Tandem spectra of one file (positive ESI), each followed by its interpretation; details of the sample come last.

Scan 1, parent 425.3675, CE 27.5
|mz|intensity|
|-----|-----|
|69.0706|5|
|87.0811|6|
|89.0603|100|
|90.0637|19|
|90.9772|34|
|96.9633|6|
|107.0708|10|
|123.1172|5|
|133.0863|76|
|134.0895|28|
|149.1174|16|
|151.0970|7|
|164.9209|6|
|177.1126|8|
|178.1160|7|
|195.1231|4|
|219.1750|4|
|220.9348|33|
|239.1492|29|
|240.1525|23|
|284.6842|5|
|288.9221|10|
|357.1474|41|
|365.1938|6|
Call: Likely Laureth-5, CCCCCCCCCCCCOCCOCCOCCOCCOCCO or a close isomer (C22H46O6, [M+NH4]+). The selected precursor is its M+1 isotope peak. The spectrum may be mixed. Elutes at 2.9 min.

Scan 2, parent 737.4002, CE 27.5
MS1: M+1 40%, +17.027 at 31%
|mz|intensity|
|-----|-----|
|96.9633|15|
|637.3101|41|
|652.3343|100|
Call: Formula candidates: C39H58N2NaO10+ (score 0.28, explains 79%). Elutes at 2.9 min.

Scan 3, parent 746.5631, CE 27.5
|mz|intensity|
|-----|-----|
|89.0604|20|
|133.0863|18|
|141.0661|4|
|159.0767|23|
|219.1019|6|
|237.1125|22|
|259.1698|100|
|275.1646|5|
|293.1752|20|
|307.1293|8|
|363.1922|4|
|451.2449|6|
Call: Best ion formula, uncertain: C37H80NO13+. This scan alone may not settle the call. The spectrum may be mixed. Elutes at 2.9 min.
Ranked candidates for C37H76O13 [M+NH4]+: CCCCCCCCCCCCCOCCOCCOCCOCCOCCOCCOCCOCCOCCOCCOCCOCCO 12%; CCCCCCCCCCOCCOCCOCCOCCOCCOCCOCCOCCOCCOCCOCCOCCOC(C)C 4%; none of these 84%
Annotated peaks: 89.0604: C4H9O2+; 133.0863: C6H13O3+; 219.1019: C13H15O3+; 237.1125: C13H17O4+; 259.1698: C17H23O2+; 275.1646: C17H23O3+; 293.1752: C17H25O4+

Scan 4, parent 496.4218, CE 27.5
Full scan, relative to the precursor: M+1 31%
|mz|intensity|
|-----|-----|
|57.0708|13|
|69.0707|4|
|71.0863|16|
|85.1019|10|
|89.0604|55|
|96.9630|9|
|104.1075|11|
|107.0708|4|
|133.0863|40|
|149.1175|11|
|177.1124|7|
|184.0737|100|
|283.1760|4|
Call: By mass alone: 149.1175 C7H17O3+, 133.0863 C6H13O3+, 104.1075 C5H14NO+, 89.0604 C4H9O2+, 85.1019 C6H13+. Elutes at 2.9 min.

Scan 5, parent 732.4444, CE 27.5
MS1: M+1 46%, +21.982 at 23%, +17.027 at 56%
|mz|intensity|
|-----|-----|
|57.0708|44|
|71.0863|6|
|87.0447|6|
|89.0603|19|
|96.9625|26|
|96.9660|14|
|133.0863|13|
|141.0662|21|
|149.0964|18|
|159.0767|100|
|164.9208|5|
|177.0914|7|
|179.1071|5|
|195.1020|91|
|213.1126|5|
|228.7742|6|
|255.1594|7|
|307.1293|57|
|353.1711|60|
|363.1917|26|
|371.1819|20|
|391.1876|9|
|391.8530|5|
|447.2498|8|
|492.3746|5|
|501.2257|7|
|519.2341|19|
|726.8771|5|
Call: By mass alone: 159.0767 C6H11N2O3+, 149.0964 C10H13O+, 141.0662 C6H9N2O2+, 133.0863 C6H13O3+, 89.0603 C4H9O2+, 87.0447 C4H7O2+. Formula candidates: C39H62N3O10+ (score 0.29, explains 82%). Elutes at 2.9 min.

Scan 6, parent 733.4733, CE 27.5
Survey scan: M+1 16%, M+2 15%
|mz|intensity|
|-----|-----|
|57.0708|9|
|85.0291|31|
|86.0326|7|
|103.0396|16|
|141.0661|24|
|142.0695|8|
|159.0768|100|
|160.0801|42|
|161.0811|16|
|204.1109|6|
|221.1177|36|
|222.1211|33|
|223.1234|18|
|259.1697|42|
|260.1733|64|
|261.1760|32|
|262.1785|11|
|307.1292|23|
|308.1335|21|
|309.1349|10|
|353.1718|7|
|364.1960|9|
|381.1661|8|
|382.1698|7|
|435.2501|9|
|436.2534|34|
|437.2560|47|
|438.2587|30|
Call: By mass alone: 159.0768 C6H11N2O3+, 141.0661 C6H9N2O2+, 103.0396 C4H7O3+, 85.0291 C4H5O2+. Elutes at 3.0 min.

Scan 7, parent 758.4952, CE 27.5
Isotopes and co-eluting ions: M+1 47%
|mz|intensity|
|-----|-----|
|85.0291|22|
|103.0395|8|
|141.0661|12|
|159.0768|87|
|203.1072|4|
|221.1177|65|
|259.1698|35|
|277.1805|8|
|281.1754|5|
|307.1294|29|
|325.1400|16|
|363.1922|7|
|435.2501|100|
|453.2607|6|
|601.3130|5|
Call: By mass alone: 159.0768 C6H11N2O3+, 141.0661 C6H9N2O2+, 103.0395 C4H7O3+, 85.0291 C4H5O2+. Elutes at 2.9 min.

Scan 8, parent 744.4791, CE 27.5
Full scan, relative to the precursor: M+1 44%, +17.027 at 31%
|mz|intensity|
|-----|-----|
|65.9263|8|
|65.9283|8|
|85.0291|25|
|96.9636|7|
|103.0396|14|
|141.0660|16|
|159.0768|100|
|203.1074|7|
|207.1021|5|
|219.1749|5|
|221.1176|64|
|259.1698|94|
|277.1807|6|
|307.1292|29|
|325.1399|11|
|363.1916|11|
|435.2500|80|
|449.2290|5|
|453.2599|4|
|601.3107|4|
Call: By mass alone: 159.0768 C6H11N2O3+, 141.0660 C6H9N2O2+, 103.0396 C4H7O3+, 85.0291 C4H5O2+. Elutes at 3.0 min.

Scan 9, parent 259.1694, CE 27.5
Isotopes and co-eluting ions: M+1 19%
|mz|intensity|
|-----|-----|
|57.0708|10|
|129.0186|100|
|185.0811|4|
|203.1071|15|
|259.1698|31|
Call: Precursor loses C4H8 to 203.1071. Elutes at 3.0 min.

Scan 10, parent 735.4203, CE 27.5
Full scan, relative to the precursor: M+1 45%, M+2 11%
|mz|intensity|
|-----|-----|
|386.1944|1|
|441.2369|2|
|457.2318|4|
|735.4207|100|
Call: Ion C40H60N2NaO9+, likely [M+Na]+ of C40H60N2O9; structure open. Elutes at 2.9 min.
Ranked candidates for C40H60N2O9 [M+Na]+: CC(C)(C)c1cc(CCC(=O)OCCNC(=O)C(=O)NCCOC(=O)CCc2cc(C(C)(C)C)c(O)c(C(C)(C)CO)c2)cc(C(C)(C)C)c1O (in silico) 4%; CC(C)(C)c1cc(CCC(=O)OCCNC(=O)C(=O)NCCOC(=O)CCc2cc(C(C)(C)C)c(O)c(C(C)(C)C)c2O)cc(C(C)(C)C)c1O (in silico) 4%; CC(C)(C)c1cc(CCC(=O)OCCNC(=O)C(=O)NCCOC(=O)C(O)Cc2cc(C(C)(C)C)c(O)c(C(C)(C)C)c2)cc(C(C)(C)C)c1O (in silico) 3%; none of these 89%
Annotated peaks: 386.1944: C20H29NNaO5+; 441.2369: C23H34N2NaO5+; 457.2318: C23H34N2NaO6+; 735.4207: C40H60N2NaO9+ precursor

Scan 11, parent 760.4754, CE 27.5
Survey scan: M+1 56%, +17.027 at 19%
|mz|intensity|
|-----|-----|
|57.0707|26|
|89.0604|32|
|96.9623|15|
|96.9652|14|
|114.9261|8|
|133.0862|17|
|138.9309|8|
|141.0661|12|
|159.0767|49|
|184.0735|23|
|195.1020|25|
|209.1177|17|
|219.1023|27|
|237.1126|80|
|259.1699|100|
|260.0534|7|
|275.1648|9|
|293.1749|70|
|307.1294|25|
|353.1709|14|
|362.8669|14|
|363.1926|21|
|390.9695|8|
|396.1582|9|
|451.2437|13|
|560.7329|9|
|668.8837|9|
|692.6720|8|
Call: By mass alone: 159.0767 C6H11N2O3+, 141.0661 C6H9N2O2+, 133.0862 C6H13O3+, 89.0604 C4H9O2+. Elutes at 2.9 min.

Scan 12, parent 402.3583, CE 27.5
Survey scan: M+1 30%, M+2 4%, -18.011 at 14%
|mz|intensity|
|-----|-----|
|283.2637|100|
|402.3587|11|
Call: Best ion formula, uncertain: C23H48NO4+. This scan alone may not settle the call. Elutes at 3.0 min.
Annotated peaks: 283.2637: C18H35O2+; 402.3587: C23H48NO4+ precursor

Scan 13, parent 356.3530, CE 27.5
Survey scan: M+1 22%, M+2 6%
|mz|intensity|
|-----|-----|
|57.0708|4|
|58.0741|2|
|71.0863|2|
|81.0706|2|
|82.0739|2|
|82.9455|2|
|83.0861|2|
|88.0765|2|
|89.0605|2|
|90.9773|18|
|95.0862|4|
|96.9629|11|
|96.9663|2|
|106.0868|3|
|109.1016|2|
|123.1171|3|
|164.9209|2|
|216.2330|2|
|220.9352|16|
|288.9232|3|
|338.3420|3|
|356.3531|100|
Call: Best ion formula, uncertain: C22H46NO2+. Elutes at 2.8 min.

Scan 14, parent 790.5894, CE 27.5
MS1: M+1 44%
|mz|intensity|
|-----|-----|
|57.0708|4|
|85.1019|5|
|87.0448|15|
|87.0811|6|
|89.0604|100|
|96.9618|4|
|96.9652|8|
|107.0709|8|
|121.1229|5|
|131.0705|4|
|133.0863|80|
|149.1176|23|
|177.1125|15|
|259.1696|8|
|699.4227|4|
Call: Best ion formula, uncertain: C39H84NO14+. Elutes at 2.9 min.
Ranked candidates for C39H80O14 [M+NH4]+: CCCCCCCCCCCCCOCCOCCOCCOCCOCCOCCOCCOCCOCCOCCOCCOCCOCCO 47%; none of these 53%
Annotated peaks: 57.0708: C4H9+; 85.1019: C6H13+; 87.0448: C4H7O2+; 87.0811: C5H11O+; 89.0604: C4H9O2+; 107.0709: C4H11O3+; 131.0705: C6H11O3+; 133.0863: C6H13O3+; 149.1176: C7H17O3+; 177.1125: C8H17O4+; 259.1696: C17H23O2+

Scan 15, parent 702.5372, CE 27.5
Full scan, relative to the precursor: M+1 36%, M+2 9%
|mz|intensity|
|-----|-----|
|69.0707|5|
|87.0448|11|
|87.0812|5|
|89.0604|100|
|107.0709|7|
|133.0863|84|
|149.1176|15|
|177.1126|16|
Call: Best ion formula, uncertain: C35H76NO12+. Elutes at 3.0 min.
Ranked candidates for C35H72O12 [M+NH4]+: CCCCCCCCCCCCCOCCOCCOCCOCCOCCOCCOCCOCCOCCOCCOCCO 41%; none of these 59%
Annotated peaks: 69.0707: C5H9+; 87.0448: C4H7O2+; 87.0812: C5H11O+; 89.0604: C4H9O2+; 107.0709: C4H11O3+; 133.0863: C6H13O3+; 149.1176: C7H17O3+; 177.1126: C8H17O4+

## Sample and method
Species: Homo sapiens
MS platform: Thermo Q Exactive Orbitrap
Study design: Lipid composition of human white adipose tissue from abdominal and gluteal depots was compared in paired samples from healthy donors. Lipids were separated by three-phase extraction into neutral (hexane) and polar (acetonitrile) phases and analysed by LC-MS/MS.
Material: adipose tissue
Extract: acetonitrile phase (polar lipids)
Clinical group: healthy
Sample: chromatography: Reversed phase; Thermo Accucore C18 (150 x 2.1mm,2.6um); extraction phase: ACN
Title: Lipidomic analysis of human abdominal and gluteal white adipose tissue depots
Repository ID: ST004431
